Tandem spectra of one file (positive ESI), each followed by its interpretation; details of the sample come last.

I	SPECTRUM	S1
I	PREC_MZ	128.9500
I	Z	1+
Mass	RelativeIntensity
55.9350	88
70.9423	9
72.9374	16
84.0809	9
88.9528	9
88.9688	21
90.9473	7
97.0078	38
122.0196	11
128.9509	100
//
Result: Reads as inorganic or metal-containing ion. tR 3.8 min.

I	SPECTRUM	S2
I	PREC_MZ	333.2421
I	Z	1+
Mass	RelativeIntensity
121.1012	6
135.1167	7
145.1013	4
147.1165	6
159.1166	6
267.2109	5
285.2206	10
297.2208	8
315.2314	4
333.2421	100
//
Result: [M+H]+ of C21H32O3; a weak lead is Alfaxalone, CC(=O)C1CCC2C3CCC4CC(O)CCC4(C)C3C(=O)CC12C or something close to it. Likely class: Steroids and steroid derivatives. tR 3.8 min.
Structure candidates for C21H32O3 [M+H]+, most likely first: 0.47 Alfaxalone, CC(=O)C1CCC2C3CCC4CC(O)CCC4(C)C3C(=O)CC12C; 0.06 CC(=O)C1CCC2C3CCC4CC(O)CCC4(C)C3C3OC3C12C; 0.47 something else
Peaks: m/z 121.1012 C9H13+; m/z 135.1167 C10H15+ loss of C11H18O3; m/z 145.1013 C11H13+ loss of C10H20O3; m/z 147.1165 C11H15+ loss of C10H18O3; m/z 159.1166 C12H15+ loss of C9H18O3; m/z 267.2109 C20H27+ loss of CH6O3; m/z 285.2206 C20H29O+ loss of CH4O2; m/z 297.2208 C21H29O+ loss of 2 H2O; m/z 315.2314 C21H31O2+ loss of H2O; m/z 333.2421 C21H33O3+ (precursor)

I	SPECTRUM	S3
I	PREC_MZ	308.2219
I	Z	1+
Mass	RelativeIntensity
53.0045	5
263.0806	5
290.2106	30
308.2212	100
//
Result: Ion C18H30NO3+, likely [M+H]+ of C18H29NO3; structure open. tR 4.0 min.
Structure candidates for C18H29NO3 [M+H]+, most likely first: 0.23 O=C(O)CC1(CN2CC3(CCCCC3)CC2=O)CCCCC1; 0.03 COc1ccc(C(C)(O)C2CCCN2CCOC(C)C)cc1; 0.74 something else
Peaks: m/z 290.2106 C18H28NO2+ loss of H2O; m/z 308.2212 C18H30NO3+ (precursor)

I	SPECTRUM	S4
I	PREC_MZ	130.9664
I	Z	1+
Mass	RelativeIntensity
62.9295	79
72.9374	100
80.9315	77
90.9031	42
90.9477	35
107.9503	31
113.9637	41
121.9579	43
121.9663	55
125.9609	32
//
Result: Reads as inorganic or metal-containing ion. tR 4.0 min.

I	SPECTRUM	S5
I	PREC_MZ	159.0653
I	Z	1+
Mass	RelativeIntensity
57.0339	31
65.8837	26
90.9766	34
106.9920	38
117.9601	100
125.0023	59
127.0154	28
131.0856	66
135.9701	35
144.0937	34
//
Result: Tentative composition C7H11O4+. This scan alone may not settle the call. tR 4.1 min.

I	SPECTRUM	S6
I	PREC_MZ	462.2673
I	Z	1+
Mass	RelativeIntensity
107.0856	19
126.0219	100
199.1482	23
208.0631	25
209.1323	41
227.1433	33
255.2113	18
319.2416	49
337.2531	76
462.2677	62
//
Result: Tentative composition C26H40NO4S+. tR 4.2 min.
Peaks: m/z 107.0856 C8H11+; m/z 126.0219 C2H8NO3S+; m/z 199.1482 C15H19+; m/z 208.0631 C7H14NO4S+; m/z 209.1323 C16H17+; m/z 227.1433 C16H19O+; m/z 255.2113 C19H27+; m/z 319.2416 C24H31+ loss of C2H9NO4S; m/z 337.2531 C24H33O+ loss of C2H7NO3S; m/z 462.2677 C26H40NO4S+ (precursor)

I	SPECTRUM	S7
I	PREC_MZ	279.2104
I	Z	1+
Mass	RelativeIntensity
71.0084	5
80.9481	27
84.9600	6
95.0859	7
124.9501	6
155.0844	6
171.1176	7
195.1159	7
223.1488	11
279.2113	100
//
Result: Tentative composition C21H27+. This scan alone may not settle the call. tR 4.2 min.

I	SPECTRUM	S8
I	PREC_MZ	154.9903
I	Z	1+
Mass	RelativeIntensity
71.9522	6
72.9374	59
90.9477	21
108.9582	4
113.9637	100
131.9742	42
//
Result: Reads as inorganic or metal-containing ion. tR 4.2 min.

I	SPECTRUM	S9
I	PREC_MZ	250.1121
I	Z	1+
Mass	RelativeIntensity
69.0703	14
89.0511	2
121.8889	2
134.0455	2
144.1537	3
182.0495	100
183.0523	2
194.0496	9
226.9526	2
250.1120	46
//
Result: Tentatively N-(3-methylbut-2-enyl)-2-methylsulfanyl-7H-purin-6-amine, CSc1nc(NCC=C(C)C)c2[nH]cnc2n1 (C11H15N5S, [M+H]+). tR 4.2 min.
Structure candidates for C11H15N5S [M+H]+, most likely first: 0.62 N-(3-methylbut-2-enyl)-2-methylsulfanyl-7H-purin-6-amine, CSc1nc(NCC=C(C)C)c2[nH]cnc2n1; 0.38 something else
Peaks: m/z 69.0703 C5H9+ loss of C6H7N5S; m/z 182.0495 C6H8N5S+ loss of C5H8; m/z 194.0496 C7H8N5S+ loss of C4H8; m/z 250.1120 C11H16N5S+ (precursor)

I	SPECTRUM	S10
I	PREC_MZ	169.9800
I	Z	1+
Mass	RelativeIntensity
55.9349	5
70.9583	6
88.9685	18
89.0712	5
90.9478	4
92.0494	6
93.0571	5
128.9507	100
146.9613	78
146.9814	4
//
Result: Reads as inorganic or metal-containing ion. tR 4.3 min.

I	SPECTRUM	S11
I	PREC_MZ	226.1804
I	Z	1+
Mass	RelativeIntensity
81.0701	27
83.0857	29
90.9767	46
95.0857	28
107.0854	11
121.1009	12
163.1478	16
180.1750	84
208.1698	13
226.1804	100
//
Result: Ion formula C13H24NO2+; adduct and structure open. This scan alone may not settle the call. tR 4.3 min.
Peaks: m/z 81.0701 C6H9+ loss of C7H15NO2; m/z 83.0857 C6H11+ loss of C7H13NO2; m/z 95.0857 C7H11+ loss of C6H13NO2; m/z 107.0854 C8H11+ loss of C5H13NO2; m/z 121.1009 C9H13+ loss of C4H11NO2; m/z 163.1478 C12H19+ loss of CH5NO2; m/z 180.1750 C12H22N+ loss of CH2O2; m/z 208.1698 C13H22NO+ loss of H2O; m/z 226.1804 C13H24NO2+ (precursor)

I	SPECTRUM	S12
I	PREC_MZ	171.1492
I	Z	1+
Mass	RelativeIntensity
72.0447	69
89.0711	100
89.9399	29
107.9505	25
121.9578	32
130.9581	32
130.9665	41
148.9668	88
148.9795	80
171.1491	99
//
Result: Ion C9H19N2O+, likely [M+H]+ of C9H18N2O; structure open. Some main peaks are unassigned, so the spectrum may be mixed. tR 4.4 min.

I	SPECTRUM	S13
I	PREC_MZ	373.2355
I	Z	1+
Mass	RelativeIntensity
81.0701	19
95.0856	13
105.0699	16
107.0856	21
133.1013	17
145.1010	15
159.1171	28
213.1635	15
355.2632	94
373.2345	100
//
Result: Tentative composition C21H34NaO4+. tR 4.4 min.
Structure candidates for C21H34O4 [M+Na]+, most likely first: 0.38 Tetrahydrocorticosterone, CC12CC(O)C3C(CCC4CC(O)CCC43C)C1CCC2C(=O)CO; 0.62 something else
Peaks: m/z 81.0701 C6H9+; m/z 95.0856 C7H11+; m/z 105.0699 C8H9+; m/z 107.0856 C8H11+; m/z 133.1013 C10H13+; m/z 145.1010 C11H13+; m/z 159.1171 C12H15+; m/z 213.1635 C16H21+ loss of C5H13NaO4; m/z 373.2345 C21H34NaO4+ (precursor)

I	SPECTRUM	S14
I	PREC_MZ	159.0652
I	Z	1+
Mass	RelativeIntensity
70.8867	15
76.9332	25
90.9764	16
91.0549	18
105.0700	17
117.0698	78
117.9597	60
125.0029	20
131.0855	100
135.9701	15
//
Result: Reads as inorganic or metal-containing ion. This scan alone may not settle the call. tR 4.4 min.

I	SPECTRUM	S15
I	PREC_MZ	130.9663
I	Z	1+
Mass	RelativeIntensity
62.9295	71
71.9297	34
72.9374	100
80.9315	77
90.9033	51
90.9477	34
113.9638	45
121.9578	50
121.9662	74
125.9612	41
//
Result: Reads as inorganic or metal-containing ion. tR 4.4 min.

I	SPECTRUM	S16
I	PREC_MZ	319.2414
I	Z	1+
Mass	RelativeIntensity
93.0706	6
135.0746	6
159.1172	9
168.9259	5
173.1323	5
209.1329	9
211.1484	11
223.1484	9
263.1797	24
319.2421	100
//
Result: Tentative composition C24H31+. tR 4.5 min.
Peaks: m/z 93.0706 C7H9+; m/z 159.1172 C12H15+ loss of C12H16; m/z 173.1323 C13H17+ loss of C11H14; m/z 209.1329 C16H17+ loss of C8H14; m/z 211.1484 C16H19+ loss of C8H12; m/z 223.1484 C17H19+ loss of C7H12; m/z 263.1797 C20H23+ loss of C4H8; m/z 319.2421 C24H31+ (precursor)

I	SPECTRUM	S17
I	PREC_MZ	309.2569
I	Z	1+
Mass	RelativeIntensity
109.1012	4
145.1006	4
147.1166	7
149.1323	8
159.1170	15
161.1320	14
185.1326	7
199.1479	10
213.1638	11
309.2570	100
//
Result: Tentative composition C23H33+. Possibly formed in the source. tR 4.5 min.
Peaks: m/z 109.1012 C8H13+; m/z 145.1006 C11H13+ loss of C12H20; m/z 147.1166 C11H15+ loss of C12H18; m/z 149.1323 C11H17+ loss of C12H16; m/z 159.1170 C12H15+ loss of C11H18; m/z 161.1320 C12H17+ loss of C11H16; m/z 185.1326 C14H17+ loss of C9H16; m/z 199.1479 C15H19+ loss of C8H14; m/z 213.1638 C16H21+ loss of C7H12; m/z 309.2570 C23H33+ (precursor)

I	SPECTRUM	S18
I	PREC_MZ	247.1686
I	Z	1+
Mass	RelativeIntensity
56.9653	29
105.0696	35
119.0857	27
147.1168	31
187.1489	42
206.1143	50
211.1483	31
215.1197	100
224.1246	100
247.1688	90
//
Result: Ion formula C16H23O2+; adduct and structure open. tR 4.5 min.

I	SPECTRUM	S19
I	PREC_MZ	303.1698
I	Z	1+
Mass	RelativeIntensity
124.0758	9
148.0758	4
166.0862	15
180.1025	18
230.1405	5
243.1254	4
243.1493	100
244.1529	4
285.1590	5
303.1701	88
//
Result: [M+H]+ of C17H22N2O3; a weak lead is CCC1=C(C)C(=O)NC1=Cc1[nH]c(C)c(CCC(=O)O)c1C or something close to it. Likely class: Tetrapyrroles and derivatives. tR 4.6 min.
Structure candidates for C17H22N2O3 [M+H]+, most likely first: 0.29 CCC1=C(C)C(=O)NC1=Cc1[nH]c(C)c(CCC(=O)O)c1C; 0.05 CCC1=C(CC)C(=Cc2[nH]cc(CCC(=O)O)c2C)NC1=O; 0.04 CCC1=C(C)C(=O)NC1=Cc1cc(C)c(CCCC(=O)O)[nH]1; 0.62 something else
Peaks: m/z 124.0758 C7H10NO+ loss of C10H13NO2; m/z 166.0862 C9H12NO2+ loss of C8H11NO; m/z 180.1025 C10H14NO2+ loss of C7H9NO; m/z 243.1493 C15H19N2O+ loss of C2H4O2; m/z 285.1590 C17H21N2O2+ loss of H2O; m/z 303.1701 C17H23N2O3+ (precursor)

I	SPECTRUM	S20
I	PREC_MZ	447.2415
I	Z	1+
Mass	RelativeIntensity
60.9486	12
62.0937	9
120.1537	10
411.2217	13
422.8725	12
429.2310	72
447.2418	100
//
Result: Mass differences fit H2O to 429.2310, 2 H2O to 411.2217. Candidate ion formulas, none certain: C23H35N4O3S+ (score 0.09, explains 48%). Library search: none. tR 4.6 min.

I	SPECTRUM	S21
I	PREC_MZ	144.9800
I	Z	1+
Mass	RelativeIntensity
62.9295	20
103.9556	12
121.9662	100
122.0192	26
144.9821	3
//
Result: Reads as inorganic or metal-containing ion. tR 4.6 min.

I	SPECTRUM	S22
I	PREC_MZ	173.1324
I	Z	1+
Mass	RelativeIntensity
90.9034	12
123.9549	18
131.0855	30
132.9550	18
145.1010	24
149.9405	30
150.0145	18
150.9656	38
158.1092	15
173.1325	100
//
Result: Ion formula C13H17+; adduct and structure open. This scan alone may not settle the call. tR 4.6 min.

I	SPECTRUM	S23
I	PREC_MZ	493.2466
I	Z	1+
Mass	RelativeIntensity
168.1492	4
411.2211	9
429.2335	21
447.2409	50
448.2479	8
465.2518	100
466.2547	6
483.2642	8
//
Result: Mass differences fit CO to 465.2518, CH2O2 to 447.2409. Formula: undetermined. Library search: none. tR 4.7 min.

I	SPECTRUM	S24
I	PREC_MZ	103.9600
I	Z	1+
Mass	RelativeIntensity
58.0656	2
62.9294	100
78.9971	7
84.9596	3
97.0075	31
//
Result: Reads as inorganic or metal-containing ion. tR 4.7 min.

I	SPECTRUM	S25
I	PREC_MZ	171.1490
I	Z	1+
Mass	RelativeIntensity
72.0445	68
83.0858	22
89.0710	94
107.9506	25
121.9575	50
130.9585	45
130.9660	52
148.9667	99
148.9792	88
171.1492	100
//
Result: Ion C9H19N2O+, likely [M+H]+ of C9H18N2O; structure open. Some main peaks are unassigned, so the spectrum may be mixed. tR 4.7 min.

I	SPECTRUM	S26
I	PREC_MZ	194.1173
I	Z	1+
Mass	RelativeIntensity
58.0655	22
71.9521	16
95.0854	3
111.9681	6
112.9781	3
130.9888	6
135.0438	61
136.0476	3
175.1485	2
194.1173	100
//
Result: Ion C11H16NO2+, likely [M]+ of C11H16NO2; structure open. tR 4.7 min.
Structure candidates for C11H16NO2 [M]+, most likely first: 0.48 (4-carboxyphenyl)methyl-trimethylazanium, C[N+](C)(C)Cc1ccc(C(=O)O)cc1; 0.03 (3-carboxyphenyl)methyl-trimethylazanium, C[N+](C)(C)Cc1cccc(C(=O)O)c1; 0.49 something else
Peaks: m/z 58.0655 C3H8N+ loss of C8H8O2; m/z 95.0854 C7H11+ loss of C4H5NO2; m/z 135.0438 C8H7O2+ loss of C3H9N; m/z 194.1173 C11H16NO2+ (precursor)

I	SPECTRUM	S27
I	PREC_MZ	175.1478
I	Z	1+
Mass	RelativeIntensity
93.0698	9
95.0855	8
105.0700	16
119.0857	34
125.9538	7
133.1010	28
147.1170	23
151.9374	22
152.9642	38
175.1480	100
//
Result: Ion formula C13H19+; adduct and structure open. tR 4.8 min.
Peaks: m/z 93.0698 C7H9+ loss of C6H10; m/z 95.0855 C7H11+ loss of C6H8; m/z 105.0700 C8H9+ loss of C5H10; m/z 119.0857 C9H11+ loss of C4H8; m/z 133.1010 C10H13+ loss of C3H6; m/z 147.1170 C11H15+ loss of C2H4; m/z 175.1480 C13H19+ (precursor)

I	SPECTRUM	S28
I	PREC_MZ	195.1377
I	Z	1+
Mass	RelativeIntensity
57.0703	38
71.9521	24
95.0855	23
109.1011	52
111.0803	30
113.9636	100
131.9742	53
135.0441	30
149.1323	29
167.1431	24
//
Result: Ion C12H19O2+, likely [M+H]+ of C12H18O2; structure open. tR 4.8 min.
Peaks: m/z 57.0703 C4H9+ loss of C8H10O2; m/z 95.0855 C7H11+ loss of C5H8O2; m/z 109.1011 C8H13+ loss of C4H6O2; m/z 111.0803 C7H11O+ loss of C5H8O; m/z 149.1323 C11H17+ loss of CH2O2; m/z 167.1431 C11H19O+ loss of CO

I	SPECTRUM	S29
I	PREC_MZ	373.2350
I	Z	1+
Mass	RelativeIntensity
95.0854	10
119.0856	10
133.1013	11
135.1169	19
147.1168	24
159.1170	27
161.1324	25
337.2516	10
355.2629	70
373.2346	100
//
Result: Tentative composition C21H34NaO4+. tR 4.8 min.
Structure candidates for C21H34O4 [M+Na]+, most likely first: 0.38 Tetrahydrocorticosterone, CC12CC(O)C3C(CCC4CC(O)CCC43C)C1CCC2C(=O)CO; 0.62 something else
Peaks: m/z 95.0854 C7H11+; m/z 119.0856 C9H11+; m/z 133.1013 C10H13+; m/z 135.1169 C10H15+; m/z 147.1168 C11H15+; m/z 159.1170 C12H15+; m/z 161.1324 C12H17+; m/z 373.2346 C21H34NaO4+ (precursor)

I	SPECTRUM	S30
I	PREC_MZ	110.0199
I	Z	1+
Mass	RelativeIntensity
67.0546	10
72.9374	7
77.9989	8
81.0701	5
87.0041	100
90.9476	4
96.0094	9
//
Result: Probably not a sample metabolite as such: magnesium adduct ion, MgC2H4N3O+. This scan alone may not settle the call. tR 4.9 min.

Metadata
Source: Rattus norvegicus
Instrument: Q Exactive
Extract: 50% MeOH
Method: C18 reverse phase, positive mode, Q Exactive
Setting: site MI
Material: cecum
Dataset: CMI - SEED - Cecum Metabolomics
